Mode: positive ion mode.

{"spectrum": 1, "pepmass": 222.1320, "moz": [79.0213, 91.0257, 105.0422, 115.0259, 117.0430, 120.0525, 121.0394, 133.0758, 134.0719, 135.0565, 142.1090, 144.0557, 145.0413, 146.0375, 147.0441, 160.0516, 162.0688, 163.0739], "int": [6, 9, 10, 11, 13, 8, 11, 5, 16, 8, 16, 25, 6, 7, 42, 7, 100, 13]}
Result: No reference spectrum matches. Formula: undetermined. By mass alone: 142.1090 C5H12N5+. RT = 0.3 min

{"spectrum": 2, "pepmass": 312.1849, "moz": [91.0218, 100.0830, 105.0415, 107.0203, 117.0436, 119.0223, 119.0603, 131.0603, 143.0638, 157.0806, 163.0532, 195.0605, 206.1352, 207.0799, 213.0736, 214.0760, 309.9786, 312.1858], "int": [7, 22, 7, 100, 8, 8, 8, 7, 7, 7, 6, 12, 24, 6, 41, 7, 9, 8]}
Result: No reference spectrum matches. Formula: undetermined. By mass alone: 119.0603 C7H7N2+. RT = 0.3 min

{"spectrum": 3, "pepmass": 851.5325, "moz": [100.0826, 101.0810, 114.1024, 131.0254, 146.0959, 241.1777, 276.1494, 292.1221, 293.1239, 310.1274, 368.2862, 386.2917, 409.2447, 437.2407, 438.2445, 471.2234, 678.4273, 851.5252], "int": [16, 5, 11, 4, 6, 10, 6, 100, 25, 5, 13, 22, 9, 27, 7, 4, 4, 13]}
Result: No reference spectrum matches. Formula: undetermined. By mass alone: 146.0959 C10H12N+, 114.1024 C5H12N3+. RT = 0.5 min

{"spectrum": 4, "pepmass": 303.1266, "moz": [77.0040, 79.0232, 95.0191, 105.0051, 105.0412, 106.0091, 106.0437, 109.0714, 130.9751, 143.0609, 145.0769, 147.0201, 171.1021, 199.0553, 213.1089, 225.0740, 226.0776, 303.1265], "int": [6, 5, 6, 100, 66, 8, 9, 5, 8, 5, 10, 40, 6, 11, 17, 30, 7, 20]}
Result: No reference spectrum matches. Formula: undetermined. By mass alone: 171.1021 C9H15O3+, 143.0609 C9H7N2+. RT = 1.4 min

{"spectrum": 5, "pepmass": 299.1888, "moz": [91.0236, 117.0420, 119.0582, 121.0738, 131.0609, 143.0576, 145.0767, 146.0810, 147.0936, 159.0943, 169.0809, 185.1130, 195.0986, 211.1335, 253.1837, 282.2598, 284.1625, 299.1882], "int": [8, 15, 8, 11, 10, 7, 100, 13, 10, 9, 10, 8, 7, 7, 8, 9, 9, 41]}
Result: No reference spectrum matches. Formula: undetermined. By mass alone: 131.0609 C8H7N2+. RT = 1.8 min

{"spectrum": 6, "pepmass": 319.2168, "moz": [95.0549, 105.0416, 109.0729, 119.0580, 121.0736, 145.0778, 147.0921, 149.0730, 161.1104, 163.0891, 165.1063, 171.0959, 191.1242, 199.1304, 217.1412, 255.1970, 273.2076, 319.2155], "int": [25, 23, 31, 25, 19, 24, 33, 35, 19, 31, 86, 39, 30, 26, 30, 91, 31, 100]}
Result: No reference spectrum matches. Formula: undetermined. By mass alone: 147.0921 C9H11N2+. RT = 2.0 min

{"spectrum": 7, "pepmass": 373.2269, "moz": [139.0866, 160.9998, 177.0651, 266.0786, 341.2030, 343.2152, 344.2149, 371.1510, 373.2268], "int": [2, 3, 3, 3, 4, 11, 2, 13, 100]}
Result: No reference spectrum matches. Formula: undetermined. Mass differences fit CH2O to 343.2152. By mass alone: 139.0866 C7H11N2O+. RT = 2.4 min

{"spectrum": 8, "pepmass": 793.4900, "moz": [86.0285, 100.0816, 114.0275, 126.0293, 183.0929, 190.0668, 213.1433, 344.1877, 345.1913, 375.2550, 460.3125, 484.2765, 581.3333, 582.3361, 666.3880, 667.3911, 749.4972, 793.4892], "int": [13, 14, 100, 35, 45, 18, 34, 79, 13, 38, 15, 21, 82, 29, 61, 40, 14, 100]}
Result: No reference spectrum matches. Formula: undetermined. Mass differences fit CO2 to 749.4972. RT = 2.8 min

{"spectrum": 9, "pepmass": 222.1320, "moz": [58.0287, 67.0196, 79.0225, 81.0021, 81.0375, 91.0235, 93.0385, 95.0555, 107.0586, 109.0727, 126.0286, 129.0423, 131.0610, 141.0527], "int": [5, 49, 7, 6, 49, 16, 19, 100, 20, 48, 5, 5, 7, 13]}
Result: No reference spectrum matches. Formula: undetermined. By mass alone: 58.0287 C2H4NO+. RT = 3.1 min

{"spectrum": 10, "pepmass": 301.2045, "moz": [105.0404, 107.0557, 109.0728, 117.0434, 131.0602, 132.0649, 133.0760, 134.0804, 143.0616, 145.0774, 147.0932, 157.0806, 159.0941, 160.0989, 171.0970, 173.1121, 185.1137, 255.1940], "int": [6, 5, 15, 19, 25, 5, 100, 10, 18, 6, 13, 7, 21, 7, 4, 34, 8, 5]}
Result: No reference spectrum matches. Formula: undetermined. RT = 3.2 min

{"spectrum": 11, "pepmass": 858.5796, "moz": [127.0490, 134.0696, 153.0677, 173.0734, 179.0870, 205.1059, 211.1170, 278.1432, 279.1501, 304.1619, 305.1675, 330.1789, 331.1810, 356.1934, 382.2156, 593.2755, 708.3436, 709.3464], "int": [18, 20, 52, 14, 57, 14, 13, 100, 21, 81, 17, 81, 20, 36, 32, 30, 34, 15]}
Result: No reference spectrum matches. Formula: undetermined. RT = 3.4 min

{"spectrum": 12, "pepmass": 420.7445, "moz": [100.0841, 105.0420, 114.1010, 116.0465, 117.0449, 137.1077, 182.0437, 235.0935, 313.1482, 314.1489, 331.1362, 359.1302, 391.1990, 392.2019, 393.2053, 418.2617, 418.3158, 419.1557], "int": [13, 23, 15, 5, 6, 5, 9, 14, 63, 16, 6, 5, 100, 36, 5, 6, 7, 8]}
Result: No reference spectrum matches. Formula: undetermined. By mass alone: 137.1077 C8H13N2+, 117.0449 C7H5N2+. RT = 3.4 min

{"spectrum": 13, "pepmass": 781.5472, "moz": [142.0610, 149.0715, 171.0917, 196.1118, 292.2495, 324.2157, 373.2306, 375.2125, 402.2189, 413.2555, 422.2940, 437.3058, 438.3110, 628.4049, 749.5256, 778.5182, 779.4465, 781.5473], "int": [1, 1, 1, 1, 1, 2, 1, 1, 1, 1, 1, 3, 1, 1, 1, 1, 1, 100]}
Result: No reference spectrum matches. Formula: undetermined. By mass alone: 171.0917 C11H11N2+, 142.0610 C5H8N3O2+. RT = 3.6 min

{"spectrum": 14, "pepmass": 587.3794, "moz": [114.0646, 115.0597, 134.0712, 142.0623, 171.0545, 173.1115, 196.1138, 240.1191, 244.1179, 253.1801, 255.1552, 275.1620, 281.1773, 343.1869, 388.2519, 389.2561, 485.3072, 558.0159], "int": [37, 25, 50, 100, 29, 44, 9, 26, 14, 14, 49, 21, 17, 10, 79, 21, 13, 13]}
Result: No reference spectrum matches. Formula: undetermined. By mass alone: 134.0712 C7H8N3+. RT = 3.9 min

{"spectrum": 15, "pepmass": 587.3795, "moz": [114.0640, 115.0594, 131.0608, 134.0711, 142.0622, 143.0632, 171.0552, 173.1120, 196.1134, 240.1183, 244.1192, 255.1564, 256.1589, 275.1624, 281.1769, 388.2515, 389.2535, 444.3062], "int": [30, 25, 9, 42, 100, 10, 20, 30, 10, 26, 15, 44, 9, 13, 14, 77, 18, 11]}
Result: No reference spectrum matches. Formula: undetermined. By mass alone: 134.0711 C7H8N3+, 131.0608 C8H7N2+. RT = 3.9 min

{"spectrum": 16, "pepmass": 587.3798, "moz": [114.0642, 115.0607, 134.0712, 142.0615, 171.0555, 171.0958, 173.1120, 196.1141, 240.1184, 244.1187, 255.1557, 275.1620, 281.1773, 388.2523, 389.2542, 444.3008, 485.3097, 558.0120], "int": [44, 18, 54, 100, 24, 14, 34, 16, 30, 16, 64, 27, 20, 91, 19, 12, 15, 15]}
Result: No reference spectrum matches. Formula: undetermined. By mass alone: 142.0615 C5H8N3O2+, 134.0712 C7H8N3+. RT = 4.0 min

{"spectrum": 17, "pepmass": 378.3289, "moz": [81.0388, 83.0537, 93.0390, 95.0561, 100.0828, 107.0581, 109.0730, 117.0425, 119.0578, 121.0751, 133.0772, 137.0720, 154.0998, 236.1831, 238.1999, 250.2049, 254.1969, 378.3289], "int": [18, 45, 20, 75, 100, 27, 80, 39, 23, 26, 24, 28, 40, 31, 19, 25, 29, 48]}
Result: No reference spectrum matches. Formula: undetermined. RT = 4.0 min

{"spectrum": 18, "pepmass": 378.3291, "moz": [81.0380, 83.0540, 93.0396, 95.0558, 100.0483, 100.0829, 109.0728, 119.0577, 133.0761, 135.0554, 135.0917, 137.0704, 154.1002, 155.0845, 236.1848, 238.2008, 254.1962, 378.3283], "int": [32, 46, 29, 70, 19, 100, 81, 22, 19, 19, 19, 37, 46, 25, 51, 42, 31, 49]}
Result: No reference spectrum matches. Formula: undetermined. By mass alone: 135.0917 C8H11N2+, 133.0761 C8H9N2+. RT = 4.1 min

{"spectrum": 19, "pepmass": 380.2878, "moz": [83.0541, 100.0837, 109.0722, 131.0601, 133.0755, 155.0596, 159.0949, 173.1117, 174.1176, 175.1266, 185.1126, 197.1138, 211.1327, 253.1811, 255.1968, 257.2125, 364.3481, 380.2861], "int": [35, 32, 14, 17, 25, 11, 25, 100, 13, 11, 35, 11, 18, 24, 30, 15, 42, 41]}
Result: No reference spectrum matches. Formula: undetermined. By mass alone: 133.0755 C8H9N2+, 131.0601 C8H7N2+. RT = 4.3 min

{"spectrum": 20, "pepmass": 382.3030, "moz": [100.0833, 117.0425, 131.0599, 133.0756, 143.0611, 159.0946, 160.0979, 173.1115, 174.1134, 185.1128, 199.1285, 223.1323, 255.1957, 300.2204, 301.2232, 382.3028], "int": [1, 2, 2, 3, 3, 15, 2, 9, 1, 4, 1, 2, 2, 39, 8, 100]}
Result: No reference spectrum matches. Formula: undetermined. By mass alone: 133.0756 C8H9N2+, 131.0599 C8H7N2+. RT = 4.6 min

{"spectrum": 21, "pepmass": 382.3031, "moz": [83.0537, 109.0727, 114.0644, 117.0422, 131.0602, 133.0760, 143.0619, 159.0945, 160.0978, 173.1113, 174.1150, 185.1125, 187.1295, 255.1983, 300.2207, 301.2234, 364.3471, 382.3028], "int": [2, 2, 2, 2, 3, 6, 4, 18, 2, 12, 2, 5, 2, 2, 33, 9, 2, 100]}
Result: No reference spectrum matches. Formula: undetermined. By mass alone: 133.0760 C8H9N2+, 131.0602 C8H7N2+. RT = 4.6 min

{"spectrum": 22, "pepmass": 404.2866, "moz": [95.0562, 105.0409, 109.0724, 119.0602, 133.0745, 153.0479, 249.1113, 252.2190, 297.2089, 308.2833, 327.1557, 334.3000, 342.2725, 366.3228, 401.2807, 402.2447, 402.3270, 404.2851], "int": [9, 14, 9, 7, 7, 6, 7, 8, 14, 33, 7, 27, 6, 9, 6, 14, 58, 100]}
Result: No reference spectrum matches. Formula: undetermined. By mass alone: 119.0602 C7H7N2+. RT = 4.6 min

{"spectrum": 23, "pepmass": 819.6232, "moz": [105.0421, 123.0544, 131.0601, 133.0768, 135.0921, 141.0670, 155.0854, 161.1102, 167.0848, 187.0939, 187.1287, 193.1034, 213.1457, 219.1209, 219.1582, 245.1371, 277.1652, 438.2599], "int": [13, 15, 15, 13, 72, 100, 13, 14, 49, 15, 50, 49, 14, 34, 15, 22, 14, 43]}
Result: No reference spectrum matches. Formula: undetermined. By mass alone: 155.0854 C12H11+, 135.0921 C8H11N2+, 131.0601 C8H7N2+. RT = 4.6 min

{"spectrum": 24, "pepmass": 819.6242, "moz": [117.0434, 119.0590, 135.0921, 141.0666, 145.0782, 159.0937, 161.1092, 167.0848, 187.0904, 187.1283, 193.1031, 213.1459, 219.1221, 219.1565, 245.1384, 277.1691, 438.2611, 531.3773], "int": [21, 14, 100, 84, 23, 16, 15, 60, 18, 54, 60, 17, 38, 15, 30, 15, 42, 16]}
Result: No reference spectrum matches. Formula: undetermined. By mass alone: 135.0921 C8H11N2+. RT = 4.7 min

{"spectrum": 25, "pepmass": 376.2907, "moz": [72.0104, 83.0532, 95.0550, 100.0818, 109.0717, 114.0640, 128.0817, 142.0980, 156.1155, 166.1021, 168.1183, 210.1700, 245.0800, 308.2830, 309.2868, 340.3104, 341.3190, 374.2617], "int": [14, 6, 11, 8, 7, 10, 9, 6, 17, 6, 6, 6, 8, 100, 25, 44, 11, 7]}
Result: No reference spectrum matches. Formula: undetermined. By mass alone: 128.0817 C5H10N3O+. RT = 4.7 min

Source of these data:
Organism: Moorena bouillonii
MS platform: impact HD
This injection: material: cyanobacterial biomass; latitude and longitude as deposited: 13.65 N, 144.85 E; shrimp association: nonshrimp; setting: Guam; extract: dichloromethane-methanol (2:1)
Data set: Moorena bouillonii extracts
